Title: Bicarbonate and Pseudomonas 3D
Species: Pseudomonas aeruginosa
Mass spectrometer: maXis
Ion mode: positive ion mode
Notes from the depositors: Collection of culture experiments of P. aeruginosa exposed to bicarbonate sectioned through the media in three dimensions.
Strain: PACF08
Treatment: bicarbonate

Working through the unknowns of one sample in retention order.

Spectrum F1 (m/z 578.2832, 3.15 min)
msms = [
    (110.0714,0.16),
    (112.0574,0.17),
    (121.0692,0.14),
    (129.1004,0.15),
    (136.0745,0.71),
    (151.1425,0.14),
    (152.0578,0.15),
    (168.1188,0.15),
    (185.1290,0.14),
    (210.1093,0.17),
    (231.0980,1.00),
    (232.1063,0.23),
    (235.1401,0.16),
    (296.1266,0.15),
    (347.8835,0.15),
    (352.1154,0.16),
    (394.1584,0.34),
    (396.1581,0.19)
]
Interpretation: Tentative composition C27H40N5O9+. This scan alone may not settle the call.
Chance of each structure for C27H39N5O9 [M+H]+: 0.07 CC(C)CC(NC(=O)C(C)N)C(=O)NC(Cc1ccc(O)cc1)C(=O)N1CCCC1C(=O)NC(CC(=O)O)C(=O)O (in silico); 0.03 CC(C)CC(NC(=O)C(CC(=O)O)NC(=O)C(N)Cc1ccc(O)cc1)C(=O)NC(C)C(=O)N1CCCC1C(=O)O; 0.90 none of these
Assigned peaks: 110.0714 = C5H8N3+; 136.0745 = C8H10NO+; 152.0578 = C7H8N2O2+•; 185.1290 = C9H17N2O2+; 231.0980 = C9H15N2O5+; 232.1063 = C12H14N3O2+; 235.1401 = C8H19N4O4+; 296.1266 = C18H18NO3+; 352.1154 = C15H18N3O7+; 396.1581 = C23H24O6+•

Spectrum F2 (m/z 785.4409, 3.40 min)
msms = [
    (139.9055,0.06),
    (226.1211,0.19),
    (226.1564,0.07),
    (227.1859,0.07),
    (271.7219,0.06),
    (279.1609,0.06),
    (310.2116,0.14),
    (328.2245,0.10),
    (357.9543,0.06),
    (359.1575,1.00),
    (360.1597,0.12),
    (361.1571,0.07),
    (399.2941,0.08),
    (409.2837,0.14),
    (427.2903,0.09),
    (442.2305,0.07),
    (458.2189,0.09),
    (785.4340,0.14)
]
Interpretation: Likely formula C35H60N8O12 ([M+H]+, ion C35H61N8O12+). This scan alone may not settle the call.
Assigned peaks: 227.1859 = C11H23N4O+; 279.1609 = C17H19N4+; 310.2116 = C16H28N3O3+; 785.4340 = C35H61N8O12+ (precursor)

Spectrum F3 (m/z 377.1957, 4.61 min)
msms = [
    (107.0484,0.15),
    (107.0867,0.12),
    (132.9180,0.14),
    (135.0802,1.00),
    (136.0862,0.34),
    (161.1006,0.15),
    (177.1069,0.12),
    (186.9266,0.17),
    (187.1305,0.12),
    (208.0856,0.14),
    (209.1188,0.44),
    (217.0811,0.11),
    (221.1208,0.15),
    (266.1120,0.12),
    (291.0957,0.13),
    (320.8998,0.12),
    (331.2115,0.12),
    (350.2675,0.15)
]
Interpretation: Likely Bisphenol A bis(2,3-dihydroxypropyl) ether, CC(C)(c1ccc(OCC(O)CO)cc1)c1ccc(OCC(O)CO)cc1 (C21H28O6, [M+H]+). Much of the strong signal is not assigned to this ion.

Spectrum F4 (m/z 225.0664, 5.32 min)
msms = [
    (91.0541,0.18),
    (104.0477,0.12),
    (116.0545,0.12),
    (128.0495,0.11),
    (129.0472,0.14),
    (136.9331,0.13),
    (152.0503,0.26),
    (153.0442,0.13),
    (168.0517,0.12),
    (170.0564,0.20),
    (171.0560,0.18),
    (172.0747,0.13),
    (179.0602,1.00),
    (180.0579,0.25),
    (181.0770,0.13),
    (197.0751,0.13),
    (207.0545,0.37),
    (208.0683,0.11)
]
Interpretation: Tentatively phenazine-1-carboxylic acid, O=C(O)c1cccc2nc3ccccc3nc12 (C13H8N2O2, [M+H]+).
Chance of each structure for C13H8N2O2 [M+H]+: 0.62 phenazine-1-carboxylic acid, O=C(O)c1cccc2nc3ccccc3nc12; 0.38 none of these
Assigned peaks: 128.0495 = C9H6N+ (loss of C4H3NO2); 152.0503 = C11H6N+ (loss of C2H3NO2); 171.0560 = C10H7N2O+ (loss of C3H2O); 179.0602 = C12H7N2+ (loss of CH2O2); 181.0770 = C12H9N2+ (loss of CO2); 207.0545 = C13H7N2O+ (loss of H2O)

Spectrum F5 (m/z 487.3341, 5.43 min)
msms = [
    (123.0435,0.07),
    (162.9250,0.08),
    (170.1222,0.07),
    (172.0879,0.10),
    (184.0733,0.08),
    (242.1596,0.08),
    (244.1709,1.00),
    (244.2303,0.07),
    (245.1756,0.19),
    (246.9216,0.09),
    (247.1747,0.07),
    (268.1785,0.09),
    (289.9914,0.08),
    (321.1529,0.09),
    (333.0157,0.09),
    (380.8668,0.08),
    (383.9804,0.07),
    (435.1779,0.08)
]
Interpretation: Tentative composition C32H43N2O2+. This scan alone may not settle the call.
Assigned peaks: 123.0435 = C7H7O2+; 244.1709 = C16H22NO+

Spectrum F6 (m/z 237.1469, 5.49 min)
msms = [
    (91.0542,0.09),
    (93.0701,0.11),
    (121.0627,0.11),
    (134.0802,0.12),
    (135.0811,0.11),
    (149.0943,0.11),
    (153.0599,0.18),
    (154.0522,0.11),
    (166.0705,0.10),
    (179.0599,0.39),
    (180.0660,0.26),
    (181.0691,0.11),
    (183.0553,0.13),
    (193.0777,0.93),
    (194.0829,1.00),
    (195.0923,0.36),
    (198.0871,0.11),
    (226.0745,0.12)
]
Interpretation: Tentative composition C14H21O3+. The call may need more than this one scan. Much of the strong signal is not assigned to this ion.

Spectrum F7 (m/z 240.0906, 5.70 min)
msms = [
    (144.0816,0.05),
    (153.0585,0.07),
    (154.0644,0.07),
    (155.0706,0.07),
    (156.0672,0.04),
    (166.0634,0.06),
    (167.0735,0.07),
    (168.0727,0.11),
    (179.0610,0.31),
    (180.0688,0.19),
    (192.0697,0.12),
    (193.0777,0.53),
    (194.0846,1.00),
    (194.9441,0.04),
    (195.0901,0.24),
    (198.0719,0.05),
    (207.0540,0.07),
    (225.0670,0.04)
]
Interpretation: Neutral losses: CH2O2 to 194.0846, C2H4O2 to 180.0688. Low-mass fragments fit 144.0816 C10H10N+. No confident formula. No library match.

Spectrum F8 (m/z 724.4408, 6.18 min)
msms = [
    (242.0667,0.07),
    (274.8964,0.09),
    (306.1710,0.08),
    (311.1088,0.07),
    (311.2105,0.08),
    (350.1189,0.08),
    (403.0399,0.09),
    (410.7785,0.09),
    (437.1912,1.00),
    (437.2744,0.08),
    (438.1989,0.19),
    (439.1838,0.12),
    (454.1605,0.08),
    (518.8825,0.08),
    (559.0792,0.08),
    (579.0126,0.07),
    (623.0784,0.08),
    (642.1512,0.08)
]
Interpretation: Ranked ion formulas (unconfirmed): C35H67NO12P+ (score 0.15, explains 61%). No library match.

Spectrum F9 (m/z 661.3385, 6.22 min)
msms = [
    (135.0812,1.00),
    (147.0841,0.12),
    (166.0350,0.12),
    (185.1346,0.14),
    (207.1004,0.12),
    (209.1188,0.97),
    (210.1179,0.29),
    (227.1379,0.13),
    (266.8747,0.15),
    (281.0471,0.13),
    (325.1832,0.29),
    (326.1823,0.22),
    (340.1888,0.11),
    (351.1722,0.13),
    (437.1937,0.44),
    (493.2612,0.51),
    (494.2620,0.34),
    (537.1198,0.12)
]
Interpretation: Low-mass fragments fit 135.0812 C9H11O+. No confident formula. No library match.

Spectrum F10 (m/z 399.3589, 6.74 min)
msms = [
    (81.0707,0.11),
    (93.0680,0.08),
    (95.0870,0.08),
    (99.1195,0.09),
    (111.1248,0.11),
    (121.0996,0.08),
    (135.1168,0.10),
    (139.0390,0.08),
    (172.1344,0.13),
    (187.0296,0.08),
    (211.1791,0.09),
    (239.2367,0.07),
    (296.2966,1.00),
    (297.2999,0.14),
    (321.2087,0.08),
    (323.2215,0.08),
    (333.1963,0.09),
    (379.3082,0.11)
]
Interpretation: Likely formula C23H46N2O3 ([M+H]+, ion C23H47N2O3+).
Chance of each structure for C23H46N2O3 [M+H]+: 0.50 pendecamaine, CCCCCCCCCCCCCCCC(=O)NCCC[N+](C)(C)CC(=O)[O-]; 0.50 none of these
Assigned peaks: 81.0707 = C6H9+; 135.1168 = C10H15+; 139.0390 = C7H7O3+; 211.1791 = C12H23N2O+; 239.2367 = C16H31O+; 296.2966 = C19H38NO+

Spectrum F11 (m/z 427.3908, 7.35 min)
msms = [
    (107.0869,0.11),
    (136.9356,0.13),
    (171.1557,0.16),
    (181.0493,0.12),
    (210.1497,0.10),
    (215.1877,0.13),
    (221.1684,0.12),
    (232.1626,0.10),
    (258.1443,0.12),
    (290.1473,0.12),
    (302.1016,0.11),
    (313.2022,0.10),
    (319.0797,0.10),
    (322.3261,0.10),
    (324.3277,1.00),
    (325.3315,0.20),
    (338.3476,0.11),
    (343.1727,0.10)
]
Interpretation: Tentative composition C25H51N2O3+.

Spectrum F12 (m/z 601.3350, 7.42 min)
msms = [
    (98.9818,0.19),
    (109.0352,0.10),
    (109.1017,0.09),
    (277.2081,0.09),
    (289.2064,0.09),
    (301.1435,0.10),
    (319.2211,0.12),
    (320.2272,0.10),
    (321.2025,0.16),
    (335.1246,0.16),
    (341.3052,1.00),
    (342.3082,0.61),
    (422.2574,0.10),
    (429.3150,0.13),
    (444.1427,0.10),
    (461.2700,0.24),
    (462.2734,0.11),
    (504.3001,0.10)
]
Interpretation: Tentatively the lipid LPI 18:0 (C27H53O12P, [M+H]+).

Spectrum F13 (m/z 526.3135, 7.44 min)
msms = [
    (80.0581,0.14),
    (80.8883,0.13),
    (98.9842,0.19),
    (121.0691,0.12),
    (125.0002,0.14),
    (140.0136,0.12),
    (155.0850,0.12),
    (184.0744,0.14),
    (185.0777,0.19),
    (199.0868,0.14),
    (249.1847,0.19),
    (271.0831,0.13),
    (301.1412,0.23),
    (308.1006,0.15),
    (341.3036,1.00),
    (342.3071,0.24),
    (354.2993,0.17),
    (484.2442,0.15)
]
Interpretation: Tentatively the lipid LPS 18:0 (C24H48NO9P, [M+H]+).
Assigned peaks: 98.9842 = H4O4P+; 125.0002 = C2H6O4P+; 155.0850 = C12H11+; 249.1847 = C16H25O2+; 301.1412 = C11H26O7P+; 341.3036 = C21H41O3+; 354.2993 = C21H40NO3+

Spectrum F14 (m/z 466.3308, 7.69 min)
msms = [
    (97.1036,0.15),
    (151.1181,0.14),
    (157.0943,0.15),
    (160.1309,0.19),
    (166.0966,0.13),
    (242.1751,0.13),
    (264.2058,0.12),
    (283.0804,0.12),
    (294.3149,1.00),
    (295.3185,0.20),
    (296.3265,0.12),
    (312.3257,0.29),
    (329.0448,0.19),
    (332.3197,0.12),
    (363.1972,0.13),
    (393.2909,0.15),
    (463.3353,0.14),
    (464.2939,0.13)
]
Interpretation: Tentative composition C23H49NO6P+.

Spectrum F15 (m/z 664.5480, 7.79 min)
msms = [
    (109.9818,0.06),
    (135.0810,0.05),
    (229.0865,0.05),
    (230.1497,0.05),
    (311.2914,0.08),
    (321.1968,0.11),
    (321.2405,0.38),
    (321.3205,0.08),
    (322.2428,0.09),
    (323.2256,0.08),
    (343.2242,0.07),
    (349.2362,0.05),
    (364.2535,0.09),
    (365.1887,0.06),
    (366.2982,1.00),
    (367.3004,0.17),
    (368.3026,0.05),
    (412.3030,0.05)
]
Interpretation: Tentative composition C40H74NO6+. This scan alone may not settle the call.
Assigned peaks: 135.0810 = C9H11O+; 229.0865 = C14H13O3+; 321.2405 = C20H33O3+; 343.2242 = C22H31O3+; 349.2362 = C21H33O4+; 366.2982 = C22H40NO3+; 412.3030 = C23H42NO5+

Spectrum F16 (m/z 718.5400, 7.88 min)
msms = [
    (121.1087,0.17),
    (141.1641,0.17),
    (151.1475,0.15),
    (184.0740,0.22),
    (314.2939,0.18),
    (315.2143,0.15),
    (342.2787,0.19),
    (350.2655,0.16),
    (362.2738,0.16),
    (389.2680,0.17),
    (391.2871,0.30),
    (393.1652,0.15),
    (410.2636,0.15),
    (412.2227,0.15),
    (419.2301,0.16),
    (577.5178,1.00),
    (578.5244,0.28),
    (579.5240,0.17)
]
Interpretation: Tentative composition C39H77NO8P+. Class: Glycerophospholipids.
Assigned peaks: 141.1641 = C10H21+; 151.1475 = C11H19+; 314.2939 = C23H38+•; 315.2143 = C17H31O5+; 342.2787 = C23H36NO+; 389.2680 = C24H37O4+; 410.2636 = C19H41NO6P+; 577.5178 = C37H69O4+; 578.5244 = C33H73NO4P+

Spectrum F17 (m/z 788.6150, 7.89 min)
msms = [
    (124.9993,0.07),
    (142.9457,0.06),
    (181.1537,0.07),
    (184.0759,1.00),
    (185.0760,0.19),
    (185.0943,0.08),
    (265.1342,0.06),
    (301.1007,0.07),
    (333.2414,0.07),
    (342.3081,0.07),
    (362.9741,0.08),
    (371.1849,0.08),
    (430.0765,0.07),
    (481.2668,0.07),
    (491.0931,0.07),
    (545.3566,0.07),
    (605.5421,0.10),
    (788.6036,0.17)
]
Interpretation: Likely formula C44H86NO8P ([M+H]+, ion C44H87NO8P+).
Assigned peaks: 124.9993 = C2H6O4P+; 184.0759 = C12H10NO+; 333.2414 = C21H33O3+; 545.3566 = C29H54O7P+

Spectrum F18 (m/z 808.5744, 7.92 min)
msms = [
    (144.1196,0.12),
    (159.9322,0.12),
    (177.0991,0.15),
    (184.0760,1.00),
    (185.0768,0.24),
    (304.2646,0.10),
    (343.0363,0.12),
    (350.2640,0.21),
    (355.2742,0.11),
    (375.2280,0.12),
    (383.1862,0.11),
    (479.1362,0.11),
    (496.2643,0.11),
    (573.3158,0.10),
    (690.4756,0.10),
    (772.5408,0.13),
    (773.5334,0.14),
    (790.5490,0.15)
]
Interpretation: Tentative composition C42H83NO11P+. This scan alone may not settle the call.
Chance of each structure: 0.32 CCCCCCCCCCCCCCCC(=O)OCC(COP(=O)([O-])OCC[N+](C)(C)C)OC(=O)CCCCCCCC1OOC(CCCCCCCC)O1 as [M+H]+; 0.06 CCCCCCCCCCCCCCCC(=O)OCC(COP(=O)(O)OCC[N+](C)(C)C)OC(=O)CCCCCCCC1OOOC1CCCCCCCC as [M]+; 0.62 none of these
Assigned peaks: 184.0760 = C12H10NO+; 304.2646 = C20H34NO+; 375.2280 = C19H36O5P+; 383.1862 = C23H27O5+; 496.2643 = C22H43NO9P+; 773.5334 = C42H78O10P+ (loss of H2O + NH3)

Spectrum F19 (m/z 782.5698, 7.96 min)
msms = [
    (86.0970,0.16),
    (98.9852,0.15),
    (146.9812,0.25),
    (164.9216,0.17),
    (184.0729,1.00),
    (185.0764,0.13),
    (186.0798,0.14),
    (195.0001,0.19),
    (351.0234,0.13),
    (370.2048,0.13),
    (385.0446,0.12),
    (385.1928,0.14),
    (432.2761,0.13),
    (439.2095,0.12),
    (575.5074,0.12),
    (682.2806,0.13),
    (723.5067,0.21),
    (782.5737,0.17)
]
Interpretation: Likely formula C44H80NO8P ([M+H]+, ion C44H81NO8P+).

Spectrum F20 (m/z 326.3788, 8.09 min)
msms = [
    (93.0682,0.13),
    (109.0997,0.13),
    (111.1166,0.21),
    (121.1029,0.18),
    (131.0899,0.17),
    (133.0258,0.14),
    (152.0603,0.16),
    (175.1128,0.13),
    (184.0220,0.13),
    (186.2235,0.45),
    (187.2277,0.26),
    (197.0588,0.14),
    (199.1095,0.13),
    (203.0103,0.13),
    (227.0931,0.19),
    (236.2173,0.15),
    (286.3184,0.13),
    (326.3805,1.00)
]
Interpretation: Tentative composition C22H48N+. This scan alone may not settle the call. Much of the strong signal is not assigned to this ion.

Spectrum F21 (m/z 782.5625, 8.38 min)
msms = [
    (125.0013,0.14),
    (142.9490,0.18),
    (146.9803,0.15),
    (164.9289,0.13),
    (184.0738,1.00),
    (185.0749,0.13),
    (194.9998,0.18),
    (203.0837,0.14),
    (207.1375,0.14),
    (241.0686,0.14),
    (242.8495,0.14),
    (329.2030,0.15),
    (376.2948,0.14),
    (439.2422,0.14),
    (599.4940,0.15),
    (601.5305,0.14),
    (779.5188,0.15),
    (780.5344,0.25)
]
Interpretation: Tentative composition C44H81NO8P+. This scan alone may not settle the call.

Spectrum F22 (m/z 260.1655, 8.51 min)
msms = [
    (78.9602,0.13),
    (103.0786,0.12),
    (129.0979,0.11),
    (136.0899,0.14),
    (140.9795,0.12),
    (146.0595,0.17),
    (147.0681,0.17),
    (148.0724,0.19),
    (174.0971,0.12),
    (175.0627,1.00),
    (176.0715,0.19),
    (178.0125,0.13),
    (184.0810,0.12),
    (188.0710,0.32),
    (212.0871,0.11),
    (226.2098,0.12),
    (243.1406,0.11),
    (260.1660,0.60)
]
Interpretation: [M+H]+ of C16H21NO2; probably 2-heptyl-3-hydroxy-4(1H)-Quinolone, CCCCCCCc1nc2ccccc2c(O)c1O or a near isomer.
Chance of each structure for C16H21NO2 [M+H]+: 0.43 2-heptyl-3-hydroxy-4(1H)-Quinolone, CCCCCCCc1nc2ccccc2c(O)c1O; 0.57 none of these
Assigned peaks: 146.0595 = C9H8NO+; 147.0681 = C9H9NO+•; 175.0627 = C10H9NO2+•; 176.0715 = C10H10NO2+ (loss of C6H12); 188.0710 = C11H10NO2+ (loss of C5H12); 260.1660 = C16H22NO2+ (precursor)

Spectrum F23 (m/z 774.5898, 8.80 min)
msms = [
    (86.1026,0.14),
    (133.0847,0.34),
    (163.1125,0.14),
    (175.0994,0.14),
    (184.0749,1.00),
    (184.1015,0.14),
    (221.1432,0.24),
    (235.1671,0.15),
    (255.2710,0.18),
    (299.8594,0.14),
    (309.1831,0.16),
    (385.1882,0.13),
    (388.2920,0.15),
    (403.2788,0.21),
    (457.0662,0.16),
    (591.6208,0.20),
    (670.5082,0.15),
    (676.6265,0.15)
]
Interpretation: Low-mass fragments fit 163.1125 C11H15O+. No confident formula. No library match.

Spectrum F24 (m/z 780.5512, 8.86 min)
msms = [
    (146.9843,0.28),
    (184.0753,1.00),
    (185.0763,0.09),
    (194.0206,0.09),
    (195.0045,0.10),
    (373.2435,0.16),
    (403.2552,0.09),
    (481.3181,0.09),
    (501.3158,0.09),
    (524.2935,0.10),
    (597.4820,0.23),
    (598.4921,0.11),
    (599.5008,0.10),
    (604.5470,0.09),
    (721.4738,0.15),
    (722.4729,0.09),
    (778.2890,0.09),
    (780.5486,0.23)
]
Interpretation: Probably PC 36:5, C44H78NO8P, as [M+H]+.
Assigned peaks: 146.9843 = C4H4O4P+; 184.0753 = C12H10NO+; 194.0206 = C5H9NO5P+; 195.0045 = C5H8O6P+; 598.4921 = C35H69NO4P+; 599.5008 = C39H67O4+; 721.4738 = C41H70O8P+ (loss of C3H9N); 722.4729 = C40H69NO8P+ (loss of C4H10); 780.5486 = C44H79NO8P+ (precursor)

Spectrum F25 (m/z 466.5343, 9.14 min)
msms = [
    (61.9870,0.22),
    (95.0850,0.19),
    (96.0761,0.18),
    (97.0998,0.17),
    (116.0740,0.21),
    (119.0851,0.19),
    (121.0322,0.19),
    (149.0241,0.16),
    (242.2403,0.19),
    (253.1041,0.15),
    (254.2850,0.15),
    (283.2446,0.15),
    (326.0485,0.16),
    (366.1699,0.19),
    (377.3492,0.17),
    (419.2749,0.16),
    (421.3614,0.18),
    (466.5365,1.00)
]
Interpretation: Tentative composition C32H68N+. This scan alone may not settle the call. Much of the strong signal is not assigned to this ion.
